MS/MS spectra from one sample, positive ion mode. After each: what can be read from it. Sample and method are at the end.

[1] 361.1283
(91.0541,19) (C7H7+)
(167.0701,61) (C9H11O3+ (C10H10O4 lost))
(179.0701,49) (C10H11O3+ (C9H10O4 lost))
(181.0495,20) (C9H9O4+ (C10H12O3 lost))
(207.0649,46) (C11H11O4+ (C8H10O3 lost))
(241.1794,59)
(329.1015,100) (C18H17O6+ (CH4O lost))
(330.1067,22)
(333.1326,32) (C18H21O6+ (CO lost))
(361.1263,37) (C19H21O7+ precursor)
Annotation?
C19H21O7+; most likely C19H20O7 as [M+H]+. No structure assigned. Confidence 0.74. Retention 4.2 min.

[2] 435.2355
(89.0595,5) (C4H9O2+)
(107.0490,3) (C7H7O+)
(167.0700,16) (C9H11O3+)
(181.0493,16) (C9H9O4+)
(209.0804,5) (C11H13O4+)
(233.0804,9) (C13H13O4+)
(377.2307,8)
(417.1536,6)
(417.2708,5)
(435.2347,100) (C22H36NaO7+ precursor)
Annotation?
Tentative composition C22H36NaO7+. Confidence 0.56. Retention 4.2 min.

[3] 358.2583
(70.0651,23)
(99.0440,14) (C5H7O2+)
(127.1116,13) (C8H15O+)
(137.0596,15) (C8H9O2+)
(155.1065,13) (C9H15O2+)
(177.0545,15) (C10H9O3+ (C9H27NO2 lost))
(209.1171,92)
(277.1797,17) (C17H25O3+ (C2H11NO2 lost))
(295.1899,100) (C17H27O4+ (C2H9NO lost))
(328.1252,13)
Which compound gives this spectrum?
Tentative composition C19H36NO5+. Confidence 0.78. Retention 4.3 min.

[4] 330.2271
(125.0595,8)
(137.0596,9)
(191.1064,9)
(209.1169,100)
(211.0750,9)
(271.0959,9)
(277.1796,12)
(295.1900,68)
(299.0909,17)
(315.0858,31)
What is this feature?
C17H32NO5+; most likely C17H28O5 as [M+NH4]+. No structure assigned. Much of the strong signal is not assigned to this ion. Retention 4.3 min.

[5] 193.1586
(93.0698,13) (C7H9+ (C6H12O lost))
(105.0698,11) (C8H9+ (C5H12O lost))
(107.0854,17) (C8H11+ (C5H10O lost))
(119.0854,16) (C9H11+ (C4H10O lost))
(133.0647,11)
(133.1011,33) (C10H13+ (C3H8O lost))
(135.1166,100) (C10H15+ (C3H6O lost))
(161.0595,23)
(175.1479,49) (C13H19+ (H2O lost))
(193.1584,27) (C13H21O+ precursor)
Best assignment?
C13H21O+; most likely C13H20O as [M+H]+. No structure assigned. Confidence 0.80. Retention 4.3 min.

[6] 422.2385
(83.0854,29) (C6H11+)
(123.0415,60)
(125.0959,31) (C8H13O+)
(175.0964,45) (C8H15O4+)
(213.1118,96) (C11H17O4+)
(217.1067,56) (C10H17O5+)
(227.1274,64) (C12H19O4+ (C7H17NO5 lost))
(231.1223,51) (C11H19O5+ (C8H17NO4 lost))
(245.1379,57) (C12H21O5+ (C7H15NO4 lost))
(387.2010,100) (C19H31O8+ (H2O + NH3 lost))
Which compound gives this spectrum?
Tentative composition C19H36NO9+. Retention 4.3 min.

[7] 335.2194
(91.0541,5) (C7H7+)
(95.0855,6) (C7H11+)
(97.0648,5) (C6H9O+)
(125.0960,4) (C8H13O+)
(136.0755,3)
(155.1064,10) (C9H15O2+ (C9H17NaO2 lost))
(277.1770,59) (C15H26NaO3+ (C3H6O lost))
(278.1805,6)
(317.2100,6)
(335.2193,100) (C18H32NaO4+ precursor)
What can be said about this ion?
Tentative composition C18H32NaO4+. This spectrum alone may not be enough to confirm it. Confidence 0.69. Retention 4.3 min.

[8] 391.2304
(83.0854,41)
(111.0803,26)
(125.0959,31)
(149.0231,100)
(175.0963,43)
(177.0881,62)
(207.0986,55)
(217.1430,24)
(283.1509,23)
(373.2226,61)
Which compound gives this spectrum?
By mass alone: 125.0959 C8H13O+, 111.0803 C7H11O+, 83.0854 C6H11+. Retention 4.4 min.

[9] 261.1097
(81.0698,1) (C6H9+ (C7H9NaO4 lost))
(95.0855,1) (C7H11+ (C6H7NaO4 lost))
(107.0857,1) (C8H11+ (C5H7NaO4 lost))
(109.1011,1) (C8H13+ (C5H5NaO4 lost))
(123.0805,1) (C8H11O+ (C5H7NaO3 lost))
(133.1010,1) (C10H13+ (C3H5NaO4 lost))
(136.0503,1)
(145.1012,1) (C11H13+ (C2H5NaO4 lost))
(149.0957,1) (C10H13O+ (C3H5NaO3 lost))
(261.1088,100) (C13H18NaO4+ precursor)
What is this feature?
C13H18NaO4+; most likely C13H18O4 as [M+Na]+. No structure assigned. Confidence 0.83. Retention 4.4 min.

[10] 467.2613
(123.0415,10) (C5H8NaO2+)
(125.0960,7) (C8H13O+)
(207.0995,7) (C10H16NaO3+)
(209.1149,8) (C10H18NaO3+)
(251.1251,36) (C12H20NaO4+)
(265.1411,11) (C13H22NaO4+)
(351.1775,10) (C17H28NaO6+ (C6H12O2 lost))
(367.2091,7) (C18H32NaO6+ (C5H8O2 lost))
(449.2504,9) (C23H38NaO7+ (H2O lost))
(467.2613,100) (C23H40NaO8+ precursor)
Annotation?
C23H40NaO8+; most likely C23H40O8 as [M+Na]+. No structure assigned. A better scan would help confirm this. Confidence 0.85. Retention 4.4 min.

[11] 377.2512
(55.0545,22) (C4H7+)
(79.0542,16) (C6H7+)
(81.0699,14) (C6H9+)
(83.0855,20) (C6H11+)
(97.1011,67) (C7H13+)
(107.0854,27) (C8H11+)
(125.0960,93) (C8H13O+)
(143.1066,30) (C8H15O2+)
(217.1432,99) (C11H21O4+ (C8H16O3 lost))
(359.2429,100) (C19H35O6+ (H2O lost))
Which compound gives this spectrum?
Tentative composition C19H37O7+. Retention 4.4 min.

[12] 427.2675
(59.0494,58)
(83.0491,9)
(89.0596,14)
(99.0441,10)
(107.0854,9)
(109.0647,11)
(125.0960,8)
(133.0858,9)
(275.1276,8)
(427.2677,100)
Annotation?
By mass alone: 133.0858 C6H13O3+, 125.0960 C8H13O+, 109.0647 C7H9O+, 107.0854 C8H11+, 99.0441 C5H7O2+, 89.0596 C4H9O2+, 83.0491 C5H7O+, 59.0494 C3H7O+. Formula candidates: C23H39O7+ (score 0.34, explains 95%). Retention 4.4 min.

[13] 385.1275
(59.0494,15) (C3H7O+)
(95.0854,17) (C7H11+)
(99.0440,30) (C5H7O2+)
(125.0960,19) (C8H13O+)
(282.2423,21)
(307.0960,24) (C19H15O4+ (C2H6O3 lost))
(323.0905,24) (C19H15O5+ (C2H6O2 lost))
(351.2159,50)
(355.1166,27) (C20H19O6+ (CH2O lost))
(385.1262,100) (C21H21O7+ precursor)
Which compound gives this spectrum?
Ion formula C21H21O7+; adduct and structure open. A better scan would help confirm this. Confidence 0.94. Retention 4.4 min.

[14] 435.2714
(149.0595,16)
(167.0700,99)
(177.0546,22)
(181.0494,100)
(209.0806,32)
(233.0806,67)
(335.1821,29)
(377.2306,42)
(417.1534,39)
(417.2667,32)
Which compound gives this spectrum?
No annotation. Retention 4.5 min.

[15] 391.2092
(57.0701,6) (C4H9+)
(59.0493,2)
(71.0855,9) (C5H11+)
(95.0855,2)
(125.0960,2)
(149.0232,55) (C8H5O3+)
(150.0264,3)
(167.0338,8) (C8H7O4+)
(373.1916,2)
(391.2085,100) (C20H32NaO6+ precursor)
Best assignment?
Tentative composition C20H32NaO6+. Confidence 0.67. Retention 4.5 min.

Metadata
Source given for the study: built environment
MS platform: Q Exactive
Study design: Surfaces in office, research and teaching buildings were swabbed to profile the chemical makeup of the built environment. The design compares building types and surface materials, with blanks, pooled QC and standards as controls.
Setting: teaching building
Material: linoleum surface swab
Extract: 50% ethanol
Method: C18 positive ESI Q Exactive Plus
Surface location: Floor 4 floor under water fountain
Study: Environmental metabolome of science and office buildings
